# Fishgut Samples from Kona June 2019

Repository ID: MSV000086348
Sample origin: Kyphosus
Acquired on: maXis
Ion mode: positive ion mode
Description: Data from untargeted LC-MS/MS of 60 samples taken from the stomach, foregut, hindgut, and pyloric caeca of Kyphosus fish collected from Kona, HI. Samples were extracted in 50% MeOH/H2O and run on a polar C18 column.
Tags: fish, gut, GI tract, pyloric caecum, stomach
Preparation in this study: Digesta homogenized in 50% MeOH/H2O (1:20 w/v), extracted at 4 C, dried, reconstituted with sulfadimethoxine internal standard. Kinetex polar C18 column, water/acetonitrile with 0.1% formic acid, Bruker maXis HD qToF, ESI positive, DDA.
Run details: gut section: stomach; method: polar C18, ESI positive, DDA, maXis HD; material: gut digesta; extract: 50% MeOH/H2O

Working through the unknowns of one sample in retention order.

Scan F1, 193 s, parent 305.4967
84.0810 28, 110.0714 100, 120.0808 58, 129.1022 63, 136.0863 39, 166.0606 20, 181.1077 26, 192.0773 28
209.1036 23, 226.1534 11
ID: Low-mass fragments fit 84.0810 C5H10N+. Commonly read as 84.0810 (lysine or pipecolate immonium), though other structures fit.

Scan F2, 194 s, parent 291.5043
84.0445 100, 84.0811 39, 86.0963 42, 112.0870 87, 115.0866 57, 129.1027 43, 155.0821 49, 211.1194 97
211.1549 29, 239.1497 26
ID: Low-mass fragments fit 86.0963 C5H12N+, 84.0811 C5H10N+, 84.0445 C4H6NO+. Commonly read as 86.0963 (leucine or isoleucine immonium), 84.0811 (lysine or pipecolate immonium), 84.0445 (glutamate or glutamine fragment), though other structures fit.

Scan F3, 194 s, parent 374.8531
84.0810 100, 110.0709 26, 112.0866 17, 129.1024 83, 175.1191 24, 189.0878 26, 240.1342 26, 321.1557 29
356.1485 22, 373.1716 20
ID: Low-mass fragments fit 112.0866 C5H10N3+, 110.0709 C5H8N3+, 84.0810 C5H10N+. Commonly read as 110.0709 (histidine immonium), 84.0810 (lysine or pipecolate immonium), though other structures fit.

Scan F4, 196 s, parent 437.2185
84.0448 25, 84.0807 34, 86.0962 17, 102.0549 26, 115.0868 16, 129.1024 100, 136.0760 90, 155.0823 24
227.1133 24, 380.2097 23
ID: Low-mass fragments fit 136.0760 C8H10NO+, 115.0868 C5H11N2O+, 102.0549 C4H8NO2+, 86.0962 C5H12N+, 84.0807 C5H10N+, 84.0448 C4H6NO+. Commonly read as 136.0760 (tyrosine immonium), 86.0962 (leucine or isoleucine immonium), 84.0807 (lysine or pipecolate immonium), though other structures fit. Ranked ion formulas (unconfirmed): C24H29N4O4+ 0.46.

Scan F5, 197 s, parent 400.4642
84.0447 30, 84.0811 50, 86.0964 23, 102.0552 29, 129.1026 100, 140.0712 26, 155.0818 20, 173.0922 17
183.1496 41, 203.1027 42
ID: Low-mass fragments fit 173.0922 C7H13N2O3+, 155.0818 C7H11N2O2+, 140.0712 C7H10NO2+, 102.0552 C4H8NO2+, 86.0964 C5H12N+, 84.0811 C5H10N+, 84.0447 C4H6NO+. Commonly read as 86.0964 (leucine or isoleucine immonium), 84.0811 (lysine or pipecolate immonium), 84.0447 (glutamate or glutamine fragment), though other structures fit.

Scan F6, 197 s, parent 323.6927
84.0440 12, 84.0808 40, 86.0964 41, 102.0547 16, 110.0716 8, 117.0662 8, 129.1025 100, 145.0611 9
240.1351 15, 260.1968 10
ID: Low-mass fragments fit 117.0662 C4H9N2O2+, 102.0547 C4H8NO2+, 86.0964 C5H12N+, 84.0808 C5H10N+, 84.0440 C4H6NO+. Commonly read as 86.0964 (leucine or isoleucine immonium), 84.0808 (lysine or pipecolate immonium), though other structures fit.

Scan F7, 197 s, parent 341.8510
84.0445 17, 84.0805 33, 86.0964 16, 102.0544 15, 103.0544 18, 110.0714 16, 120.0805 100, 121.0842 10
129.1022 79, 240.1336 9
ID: Low-mass fragments fit 103.0544 C8H7+, 102.0544 C4H8NO2+, 86.0964 C5H12N+, 84.0805 C5H10N+, 84.0445 C4H6NO+. Commonly read as 86.0964 (leucine or isoleucine immonium), 84.0805 (lysine or pipecolate immonium), 84.0445 (glutamate or glutamine fragment), though other structures fit.

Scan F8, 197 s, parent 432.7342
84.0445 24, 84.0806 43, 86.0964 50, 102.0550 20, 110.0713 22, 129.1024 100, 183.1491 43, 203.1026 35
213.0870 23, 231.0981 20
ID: Low-mass fragments fit 110.0713 C5H8N3+, 102.0550 C4H8NO2+, 86.0964 C5H12N+, 84.0806 C5H10N+, 84.0445 C4H6NO+. Commonly read as 110.0713 (histidine immonium), 86.0964 (leucine or isoleucine immonium), 84.0806 (lysine or pipecolate immonium), though other structures fit.

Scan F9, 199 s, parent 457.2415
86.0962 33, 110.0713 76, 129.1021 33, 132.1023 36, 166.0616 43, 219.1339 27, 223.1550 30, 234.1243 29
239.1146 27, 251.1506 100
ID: Low-mass fragments fit 132.1023 C6H14NO2+, 110.0713 C5H8N3+, 86.0962 C5H12N+. Commonly read as 110.0713 (histidine immonium), 86.0962 (leucine or isoleucine immonium), though other structures fit.

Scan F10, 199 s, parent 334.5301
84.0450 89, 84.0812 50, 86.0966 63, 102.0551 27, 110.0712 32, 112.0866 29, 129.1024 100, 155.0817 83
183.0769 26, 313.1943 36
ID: Low-mass fragments fit 112.0866 C5H10N3+, 110.0712 C5H8N3+, 102.0551 C4H8NO2+, 86.0966 C5H12N+, 84.0812 C5H10N+, 84.0450 C4H6NO+. Commonly read as 110.0712 (histidine immonium), 86.0966 (leucine or isoleucine immonium), 84.0812 (lysine or pipecolate immonium), though other structures fit.

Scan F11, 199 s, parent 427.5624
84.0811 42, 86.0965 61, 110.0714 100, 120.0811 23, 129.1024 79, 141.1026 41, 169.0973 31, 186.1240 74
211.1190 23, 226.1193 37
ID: Low-mass fragments fit 141.1026 C7H13N2O+, 86.0965 C5H12N+, 84.0811 C5H10N+. Commonly read as 86.0965 (leucine or isoleucine immonium), 84.0811 (lysine or pipecolate immonium), though other structures fit.

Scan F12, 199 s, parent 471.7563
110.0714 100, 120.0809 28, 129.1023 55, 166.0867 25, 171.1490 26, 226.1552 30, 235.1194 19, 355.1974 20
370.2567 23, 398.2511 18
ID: Unassigned.

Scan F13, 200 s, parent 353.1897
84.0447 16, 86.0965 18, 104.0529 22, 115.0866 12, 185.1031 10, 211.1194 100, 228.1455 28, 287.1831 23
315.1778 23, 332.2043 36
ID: Low-mass fragments fit 115.0866 C5H11N2O+, 86.0965 C5H12N+, 84.0447 C4H6NO+. Commonly read as 86.0965 (leucine or isoleucine immonium), 84.0447 (glutamate or glutamine fragment), though other structures fit.

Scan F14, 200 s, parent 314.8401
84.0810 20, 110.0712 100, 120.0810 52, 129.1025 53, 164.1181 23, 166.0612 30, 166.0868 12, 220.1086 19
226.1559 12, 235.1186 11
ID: Low-mass fragments fit 110.0712 C5H8N3+, 84.0810 C5H10N+. Commonly read as 110.0712 (histidine immonium), 84.0810 (lysine or pipecolate immonium), though other structures fit.

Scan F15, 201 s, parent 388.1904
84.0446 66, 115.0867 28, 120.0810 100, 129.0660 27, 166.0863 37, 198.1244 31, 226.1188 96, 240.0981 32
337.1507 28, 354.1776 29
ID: Low-mass fragments fit 129.0660 C5H9N2O2+, 115.0867 C5H11N2O+, 84.0446 C4H6NO+. Commonly read as 84.0446 (glutamate or glutamine fragment), though other structures fit. Ranked ion formulas (unconfirmed): C17H30N3O5S+ 0.16.

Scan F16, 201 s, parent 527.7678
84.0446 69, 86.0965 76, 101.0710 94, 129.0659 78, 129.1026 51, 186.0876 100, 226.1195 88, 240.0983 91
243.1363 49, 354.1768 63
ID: Low-mass fragments fit 129.0659 C5H9N2O2+, 101.0710 C4H9N2O+, 86.0965 C5H12N+, 84.0446 C4H6NO+. Commonly read as 86.0965 (leucine or isoleucine immonium), 84.0446 (glutamate or glutamine fragment), though other structures fit.

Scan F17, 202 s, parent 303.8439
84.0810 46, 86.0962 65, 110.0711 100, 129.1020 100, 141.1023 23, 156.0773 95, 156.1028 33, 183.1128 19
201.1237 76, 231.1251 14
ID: Low-mass fragments fit 86.0962 C5H12N+, 84.0810 C5H10N+. Commonly read as 86.0962 (leucine or isoleucine immonium), 84.0810 (lysine or pipecolate immonium), though other structures fit.

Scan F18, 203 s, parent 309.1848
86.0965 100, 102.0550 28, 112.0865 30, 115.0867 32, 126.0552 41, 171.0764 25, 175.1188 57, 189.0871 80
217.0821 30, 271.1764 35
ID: Low-mass fragments fit 115.0867 C5H11N2O+, 112.0865 C5H10N3+, 102.0550 C4H8NO2+, 86.0965 C5H12N+. Commonly read as 86.0965 (leucine or isoleucine immonium), though other structures fit.

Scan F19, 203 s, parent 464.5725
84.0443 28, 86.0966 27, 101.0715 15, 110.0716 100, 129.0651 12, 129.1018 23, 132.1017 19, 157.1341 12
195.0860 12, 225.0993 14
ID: Low-mass fragments fit 157.1341 C8H17N2O+, 129.0651 C5H9N2O2+, 101.0715 C4H9N2O+, 86.0966 C5H12N+, 84.0443 C4H6NO+. Commonly read as 86.0966 (leucine or isoleucine immonium), 84.0443 (glutamate or glutamine fragment), though other structures fit.

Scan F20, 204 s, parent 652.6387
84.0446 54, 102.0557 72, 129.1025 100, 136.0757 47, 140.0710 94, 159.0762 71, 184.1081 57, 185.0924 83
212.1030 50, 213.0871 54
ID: Low-mass fragments fit 159.0762 C6H11N2O3+, 140.0710 C7H10NO2+, 102.0557 C4H8NO2+, 84.0446 C4H6NO+. Commonly read as 84.0446 (glutamate or glutamine fragment), though other structures fit.

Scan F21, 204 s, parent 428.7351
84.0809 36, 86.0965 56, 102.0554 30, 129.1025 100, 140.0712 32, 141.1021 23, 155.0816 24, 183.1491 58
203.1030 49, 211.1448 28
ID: Low-mass fragments fit 140.0712 C7H10NO2+, 102.0554 C4H8NO2+, 86.0965 C5H12N+, 84.0809 C5H10N+. Commonly read as 86.0965 (leucine or isoleucine immonium), 84.0809 (lysine or pipecolate immonium), though other structures fit.

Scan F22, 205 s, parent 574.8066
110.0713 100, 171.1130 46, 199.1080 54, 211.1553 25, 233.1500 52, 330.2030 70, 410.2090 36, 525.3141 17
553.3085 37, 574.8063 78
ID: Low-mass fragments fit 110.0713 C5H8N3+. Commonly read as 110.0713 (histidine immonium), though other structures fit.

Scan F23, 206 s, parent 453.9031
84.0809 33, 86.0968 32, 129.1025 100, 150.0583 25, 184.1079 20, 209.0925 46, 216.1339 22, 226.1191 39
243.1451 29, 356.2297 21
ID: Low-mass fragments fit 86.0968 C5H12N+, 84.0809 C5H10N+. Commonly read as 86.0968 (leucine or isoleucine immonium), 84.0809 (lysine or pipecolate immonium), though other structures fit.

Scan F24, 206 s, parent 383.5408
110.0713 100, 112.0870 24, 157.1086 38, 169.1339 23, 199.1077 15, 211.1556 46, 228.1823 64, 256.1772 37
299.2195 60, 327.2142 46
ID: Low-mass fragments fit 169.1339 C9H17N2O+, 112.0870 C5H10N3+, 110.0713 C5H8N3+. Commonly read as 110.0713 (histidine immonium), though other structures fit.

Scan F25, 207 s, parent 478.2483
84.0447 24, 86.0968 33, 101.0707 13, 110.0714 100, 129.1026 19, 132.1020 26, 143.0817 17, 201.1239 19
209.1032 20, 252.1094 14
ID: Low-mass fragments fit 143.0817 C6H11N2O2+, 101.0707 C4H9N2O+, 86.0968 C5H12N+, 84.0447 C4H6NO+. Commonly read as 86.0968 (leucine or isoleucine immonium), 84.0447 (glutamate or glutamine fragment), though other structures fit.

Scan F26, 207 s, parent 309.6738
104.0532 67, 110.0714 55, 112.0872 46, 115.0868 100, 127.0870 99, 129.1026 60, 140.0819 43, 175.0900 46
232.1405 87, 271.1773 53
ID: Unknown.

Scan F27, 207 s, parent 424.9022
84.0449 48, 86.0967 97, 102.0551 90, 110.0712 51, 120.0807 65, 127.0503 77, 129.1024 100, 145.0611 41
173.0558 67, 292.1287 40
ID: Low-mass fragments fit 173.0558 C6H9N2O4+, 145.0611 C5H9N2O3+, 127.0503 C5H7N2O2+, 110.0712 C5H8N3+, 102.0551 C4H8NO2+, 86.0967 C5H12N+, 84.0449 C4H6NO+. Commonly read as 110.0712 (histidine immonium), 86.0967 (leucine or isoleucine immonium), 84.0449 (glutamate or glutamine fragment), though other structures fit.

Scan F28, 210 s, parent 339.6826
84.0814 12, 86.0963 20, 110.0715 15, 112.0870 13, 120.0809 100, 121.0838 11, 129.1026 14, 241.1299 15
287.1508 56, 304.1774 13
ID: Low-mass fragments fit 86.0963 C5H12N+, 84.0814 C5H10N+. Commonly read as 86.0963 (leucine or isoleucine immonium), though other structures fit.

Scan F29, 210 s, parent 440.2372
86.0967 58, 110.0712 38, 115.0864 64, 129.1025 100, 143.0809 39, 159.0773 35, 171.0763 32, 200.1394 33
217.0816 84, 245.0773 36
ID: Low-mass fragments fit 171.0763 C7H11N2O3+, 143.0809 C6H11N2O2+, 115.0864 C5H11N2O+, 110.0712 C5H8N3+, 86.0967 C5H12N+. Commonly read as 110.0712 (histidine immonium), 86.0967 (leucine or isoleucine immonium), though other structures fit.

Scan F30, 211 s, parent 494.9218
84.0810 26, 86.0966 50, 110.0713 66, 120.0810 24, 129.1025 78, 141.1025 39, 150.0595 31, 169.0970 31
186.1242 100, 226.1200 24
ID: Low-mass fragments fit 141.1025 C7H13N2O+, 110.0713 C5H8N3+, 86.0966 C5H12N+, 84.0810 C5H10N+. Commonly read as 110.0713 (histidine immonium), 86.0966 (leucine or isoleucine immonium), 84.0810 (lysine or pipecolate immonium), though other structures fit.

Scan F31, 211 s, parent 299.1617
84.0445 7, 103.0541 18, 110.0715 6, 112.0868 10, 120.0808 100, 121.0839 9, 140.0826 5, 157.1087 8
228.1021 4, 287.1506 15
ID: Low-mass fragments fit 112.0868 C5H10N3+, 103.0541 C8H7+, 84.0445 C4H6NO+. Ranked ion formulas (unconfirmed): C15H19N6O+ 0.09.

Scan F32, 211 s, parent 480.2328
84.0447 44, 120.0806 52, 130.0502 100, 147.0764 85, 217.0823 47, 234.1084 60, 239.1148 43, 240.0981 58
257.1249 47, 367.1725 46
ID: Low-mass fragments fit 147.0764 C5H11N2O3+, 130.0502 C5H8NO3+, 84.0447 C4H6NO+. Commonly read as 84.0447 (glutamate or glutamine fragment), though other structures fit.

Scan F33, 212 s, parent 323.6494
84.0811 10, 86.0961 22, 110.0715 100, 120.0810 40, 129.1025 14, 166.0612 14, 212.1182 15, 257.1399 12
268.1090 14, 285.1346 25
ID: Low-mass fragments fit 86.0961 C5H12N+, 84.0811 C5H10N+. Commonly read as 86.0961 (leucine or isoleucine immonium), though other structures fit.

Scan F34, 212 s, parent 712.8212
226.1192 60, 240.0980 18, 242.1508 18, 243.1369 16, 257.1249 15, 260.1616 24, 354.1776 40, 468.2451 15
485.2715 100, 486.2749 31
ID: Unknown.
